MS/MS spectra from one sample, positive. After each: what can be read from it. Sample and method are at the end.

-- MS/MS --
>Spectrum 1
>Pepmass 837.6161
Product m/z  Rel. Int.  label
184.074  1.00  C5H15NO4P+
768.587  0.12  C44H83NO7P+ (loss of C3H3NO)
185.079  0.07
835.614  0.07
835.663  0.06
653.551  0.06
777.536  0.06
833.586  0.05
834.584  0.05
186.073  0.05
148.988  0.04
651.537  0.04
780.645  0.04
86.105  0.04
Assignment: Best ion formula, uncertain: C47H86N2O8P+. RT = 735 s

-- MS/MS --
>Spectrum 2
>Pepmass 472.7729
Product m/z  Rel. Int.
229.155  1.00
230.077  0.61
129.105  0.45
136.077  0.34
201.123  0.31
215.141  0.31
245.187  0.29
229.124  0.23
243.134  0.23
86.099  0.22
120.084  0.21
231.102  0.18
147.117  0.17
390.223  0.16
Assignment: Low-mass fragments fit 147.117 C11H15+, 136.077 C8H10NO+. Commonly read as 136.077 (tyrosine immonium), though other structures fit. No formula scored well. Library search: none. RT = 200 s

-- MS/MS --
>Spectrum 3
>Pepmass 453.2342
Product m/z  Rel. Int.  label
136.076  1.00  C8H10NO+
209.104  0.55
181.108  0.26
110.073  0.25
201.122  0.25
253.123  0.21
229.155  0.18  C11H21N2O3+
187.110  0.16  C8H15N2O3+
304.181  0.15  C20H22N3+
322.183  0.15
156.079  0.15
116.074  0.14
129.107  0.14
102.058  0.13
Assignment: [M+H]+ of C21H32N4O7; a weak lead is CC(C)CC(NC(=O)C(N)CO)C(=O)NC(Cc1ccc(O)cc1)C(=O)NC(C)C(=O)O or something close to it. This scan alone may not settle the call. RT = 177 s.
Chance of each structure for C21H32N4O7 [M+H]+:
12% CC(C)CC(NC(=O)C(N)CO)C(=O)NC(Cc1ccc(O)cc1)C(=O)NC(C)C(=O)O
3% CCC(C)C(NC(=O)C(N)CO)C(=O)NC(Cc1ccc(O)cc1)C(=O)NC(C)C(=O)O (in silico)
85% something else

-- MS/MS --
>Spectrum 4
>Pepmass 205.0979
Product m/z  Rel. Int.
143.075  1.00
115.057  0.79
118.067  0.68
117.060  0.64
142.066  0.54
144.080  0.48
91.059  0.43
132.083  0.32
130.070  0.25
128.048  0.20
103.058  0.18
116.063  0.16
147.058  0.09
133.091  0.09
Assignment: Likely formula C11H12N2O2 ([M+H]+, ion C11H13N2O2+). Some main peaks are unassigned, so the spectrum may be mixed. RT = 75 s

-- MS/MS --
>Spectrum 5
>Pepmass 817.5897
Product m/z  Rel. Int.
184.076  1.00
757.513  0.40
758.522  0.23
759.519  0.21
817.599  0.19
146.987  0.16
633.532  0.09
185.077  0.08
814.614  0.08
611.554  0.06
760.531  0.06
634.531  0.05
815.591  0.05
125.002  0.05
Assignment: A weak lead: PC O-40:8, C48H82NO7P, [M+H]+. The selected precursor is its M+1 isotope peak. RT = 725 s

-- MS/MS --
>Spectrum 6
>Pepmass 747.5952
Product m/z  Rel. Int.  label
184.075  1.00  C5H15NO4P+
605.548  0.59
606.554  0.21
185.076  0.12
603.529  0.12
607.550  0.11
709.398  0.05
604.551  0.05
649.690  0.05
587.057  0.05
688.449  0.05
559.513  0.05
591.008  0.04
341.308  0.04
Assignment: Best ion formula, uncertain: C41H84N2O7P+. This scan alone may not settle the call. RT = 810 s

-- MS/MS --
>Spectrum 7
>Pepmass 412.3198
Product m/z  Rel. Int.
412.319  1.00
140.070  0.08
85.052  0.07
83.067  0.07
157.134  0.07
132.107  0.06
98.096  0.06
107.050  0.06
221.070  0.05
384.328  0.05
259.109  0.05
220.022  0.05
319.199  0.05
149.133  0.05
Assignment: Best ion formula, uncertain: C27H42NO2+. RT = 283 s

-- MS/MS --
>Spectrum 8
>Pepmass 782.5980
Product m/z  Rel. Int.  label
184.074  1.00  C5H15NO4P+
389.305  0.16  C25H41O3+
337.270  0.12
339.287  0.11
361.275  0.05  C23H37O3+
391.315  0.04
640.569  0.04
175.152  0.04
641.591  0.03
639.560  0.03
390.308  0.03
121.102  0.03
601.521  0.03
393.292  0.02
Assignment: Best ion formula, uncertain: C45H85NO7P+. RT = 440 s

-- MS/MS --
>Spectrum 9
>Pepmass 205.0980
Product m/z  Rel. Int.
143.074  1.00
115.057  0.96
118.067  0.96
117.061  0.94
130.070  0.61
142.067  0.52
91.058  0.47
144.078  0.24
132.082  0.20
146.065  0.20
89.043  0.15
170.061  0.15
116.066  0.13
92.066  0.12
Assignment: Best ion formula, uncertain: C11H13N2O2+. This scan alone may not settle the call. Some main peaks are unassigned, so the spectrum may be mixed. RT = 140 s

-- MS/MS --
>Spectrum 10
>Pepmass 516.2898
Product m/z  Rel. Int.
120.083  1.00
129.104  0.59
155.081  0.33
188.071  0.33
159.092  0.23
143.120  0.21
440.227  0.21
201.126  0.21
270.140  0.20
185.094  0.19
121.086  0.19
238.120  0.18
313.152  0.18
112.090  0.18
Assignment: Low-mass fragments fit 159.092 C10H11N2+. Commonly read as 159.092 (tryptophan immonium), though other structures fit. No formula scored well. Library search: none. RT = 219 s

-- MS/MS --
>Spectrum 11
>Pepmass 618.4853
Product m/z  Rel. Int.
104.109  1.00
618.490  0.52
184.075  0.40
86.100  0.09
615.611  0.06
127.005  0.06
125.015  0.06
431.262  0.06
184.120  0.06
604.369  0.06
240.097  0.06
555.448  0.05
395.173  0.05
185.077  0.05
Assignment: Best ion formula, uncertain: C34H69NO6P+. Some main peaks are unassigned, so the spectrum may be mixed. RT = 593 s

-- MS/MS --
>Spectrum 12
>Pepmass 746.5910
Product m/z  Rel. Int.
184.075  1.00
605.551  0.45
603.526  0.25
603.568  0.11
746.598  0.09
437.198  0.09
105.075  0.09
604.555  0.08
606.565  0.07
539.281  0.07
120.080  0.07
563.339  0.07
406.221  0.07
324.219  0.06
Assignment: Candidate ion formulas, none certain: C45H80NO7+ (72% of fragment height). If right, neutral C45H79NO7, [M+H]+. Assuming C45H80NO7+: peaks explained: 606.565 C42H72NO+, 605.551 C39H73O4+, 604.555 C35H74NO6+, 603.568 C40H75O3+, 406.221 C22H32NO6+, 324.219 C18H30NO4+, 120.080 C8H10N+. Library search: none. RT = 376 s

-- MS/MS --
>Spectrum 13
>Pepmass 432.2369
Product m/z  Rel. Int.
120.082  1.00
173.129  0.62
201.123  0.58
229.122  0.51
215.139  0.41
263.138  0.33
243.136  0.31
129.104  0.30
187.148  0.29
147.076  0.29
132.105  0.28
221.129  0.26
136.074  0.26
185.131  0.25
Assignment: Low-mass fragments fit 147.076 C5H11N2O3+, 120.082 C8H10N+. Commonly read as 120.082 (phenylalanine immonium), though other structures fit. No formula scored well. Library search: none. RT = 195 s

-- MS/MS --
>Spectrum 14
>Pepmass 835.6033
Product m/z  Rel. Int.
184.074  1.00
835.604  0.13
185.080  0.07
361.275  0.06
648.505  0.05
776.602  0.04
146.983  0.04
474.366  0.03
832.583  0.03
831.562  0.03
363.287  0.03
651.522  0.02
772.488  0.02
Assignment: Probably PC 40:6, C48H84NO8P, as [M+H]+. The selected precursor is its M+1 isotope peak. RT = 597 s

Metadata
Species: Homo sapiens
Instrument: maXis
Study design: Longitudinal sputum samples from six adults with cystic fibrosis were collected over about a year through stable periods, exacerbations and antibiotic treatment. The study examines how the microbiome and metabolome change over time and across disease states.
Extract: ethyl acetate and methanol
Method: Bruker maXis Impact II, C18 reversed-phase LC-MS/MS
Material: sputum
Clinical group: cystic fibrosis
Data set: Longitudinal CF Sputum Samples
